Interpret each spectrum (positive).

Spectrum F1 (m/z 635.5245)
109.102 16 C8H13+
121.102 15 C9H13+
123.042 12
251.240 13 C17H31O+
279.233 28 C18H31O2+
329.158 20
337.275 19 C21H37O3+
339.290 100 C21H39O3+
340.294 18
353.270 29 C21H37O4+
601.518 12
617.515 44 C39H69O5+ loss of H2O
618.519 21
632.486 13
What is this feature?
Ion formula probably C39H71O6+. RT 11.0 min.

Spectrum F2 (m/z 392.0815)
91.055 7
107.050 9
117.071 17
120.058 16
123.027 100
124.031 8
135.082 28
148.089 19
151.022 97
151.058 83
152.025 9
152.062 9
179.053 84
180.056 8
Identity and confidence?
Small ions: 135.082 C9H11O+, 117.071 C9H9+, 107.050 C7H7O+, 91.055 C7H7+. RT 8.0 min.

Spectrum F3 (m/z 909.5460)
203.052 2
283.020 100 C6H13NaO9P+
284.023 7
286.991 26
287.992 3
304.999 2
341.308 4 C21H41O3+
627.534 10
628.541 4
649.517 17
650.519 8
907.527 32
907.698 4
909.545 34 C47H83NaO13P+ (precursor)
What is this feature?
C47H83NaO13P+; most likely C47H83O13P as [M+Na]+. No structure assigned. (p = 0.80). RT 13.1 min.

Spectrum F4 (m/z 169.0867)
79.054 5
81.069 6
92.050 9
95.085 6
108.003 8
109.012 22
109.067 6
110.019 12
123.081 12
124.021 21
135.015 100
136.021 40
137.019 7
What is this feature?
Composition C9H13O3+; not identified further. Some main peaks are unassigned, so the spectrum may be mixed. RT 9.3 min.

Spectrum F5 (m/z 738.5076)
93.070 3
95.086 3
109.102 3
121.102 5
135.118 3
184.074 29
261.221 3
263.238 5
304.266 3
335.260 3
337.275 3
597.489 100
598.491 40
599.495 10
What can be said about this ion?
Composition C41H73NO8P+; not identified further. RT 10.2 min.

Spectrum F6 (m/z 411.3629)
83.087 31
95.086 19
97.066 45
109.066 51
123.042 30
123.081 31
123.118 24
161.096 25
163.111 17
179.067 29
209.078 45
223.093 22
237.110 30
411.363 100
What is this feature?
Ion formula probably C29H47O+. RT 10.9 min.

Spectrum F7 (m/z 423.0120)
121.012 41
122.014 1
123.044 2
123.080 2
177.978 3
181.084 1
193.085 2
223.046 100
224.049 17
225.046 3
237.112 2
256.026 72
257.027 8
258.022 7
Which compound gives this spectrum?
Formula candidates: C11H13N4O10P2+ 0.10. RT 8.5 min.

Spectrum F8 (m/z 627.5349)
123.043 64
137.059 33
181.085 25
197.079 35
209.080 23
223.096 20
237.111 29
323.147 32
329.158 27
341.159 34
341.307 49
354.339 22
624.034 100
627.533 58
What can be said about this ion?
No annotation. RT 9.6 min.

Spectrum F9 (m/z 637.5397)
95.086 16 C7H11+
123.043 14
135.118 12 C10H15+
245.226 11
263.237 13 C18H31O+
265.254 11 C18H33O+
279.233 11 C18H31O2+
337.274 59 C21H37O3+
338.275 11
339.290 100 C21H39O3+
340.295 23
601.518 54
602.522 30
617.511 18
Best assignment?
Ion formula probably C39H73O6+. RT 10.8 min.

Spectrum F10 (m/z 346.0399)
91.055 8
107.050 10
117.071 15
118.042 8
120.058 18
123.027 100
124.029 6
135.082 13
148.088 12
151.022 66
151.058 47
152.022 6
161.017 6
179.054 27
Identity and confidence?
Small ions: 135.082 C9H11O+, 117.071 C9H9+, 91.055 C7H7+. RT 8.0 min.

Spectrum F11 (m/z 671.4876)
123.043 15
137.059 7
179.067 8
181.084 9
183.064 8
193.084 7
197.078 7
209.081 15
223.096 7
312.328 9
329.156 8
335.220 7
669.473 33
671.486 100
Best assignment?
No annotation. RT 9.7 min.

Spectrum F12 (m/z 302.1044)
79.055 8 C6H7+
81.071 4 C6H9+
91.055 11 C7H7+
93.070 33 C7H9+
105.071 7 C8H9+ loss of C9H11NS2
107.086 33 C8H11+ loss of C9H9NS2
111.081 5
115.078 4
123.083 8
135.118 11 C10H15+ loss of C7H5NS2
167.994 100 C7H6NS2+ loss of C10H14
169.001 10
186.042 4 C8H12NS2+ loss of C9H8
187.048 4
Best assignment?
Ion formula probably C17H20NS2+. (p = 0.58). RT 8.7 min.

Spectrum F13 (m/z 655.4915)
123.042 7
181.084 4 C8H14NaO3+
197.079 5
209.081 6
255.121 4 C11H20NaO5+
319.226 9 C18H32NaO3+
323.147 4
329.158 3
339.291 6
341.158 5
353.159 4
375.251 5 C21H36NaO4+
653.474 8
655.491 100 C39H68NaO6+ (precursor)
What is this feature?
Ion formula probably C39H68NaO6+. A better scan would help confirm this. (p = 0.65). RT 10.6 min.

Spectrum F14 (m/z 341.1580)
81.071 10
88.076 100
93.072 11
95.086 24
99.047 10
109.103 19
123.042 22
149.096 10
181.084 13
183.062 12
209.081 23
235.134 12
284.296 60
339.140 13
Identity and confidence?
Ion formula probably C15H26NaO7+. The call may need more than this one scan. RT 9.1 min.

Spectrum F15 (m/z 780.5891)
184.075 43 C5H15NO4P+
263.236 10
307.300 8 C21H39O+
335.256 8
337.275 100 C21H37O3+
338.278 24
339.289 18 C21H39O3+
389.305 79 C25H41O3+
390.308 18
392.294 16 C20H43NO4P+
599.501 18
600.506 9
617.513 24
777.538 16
Identity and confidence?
Ion formula probably C45H83NO7P+. (p = 0.84). RT 10.6 min.

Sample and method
Source given for the study: food metagenome
Instrument: maXis
Preparation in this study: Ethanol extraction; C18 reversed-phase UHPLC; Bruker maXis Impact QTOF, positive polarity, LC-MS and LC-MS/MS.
Sample metadata: extract: ethanol; method: C18 RP-UHPLC, maXis Impact, positive mode; setting: Amazon food; food: Green fried plaintain; material: food
Data set: UrbanizationGradient Foods
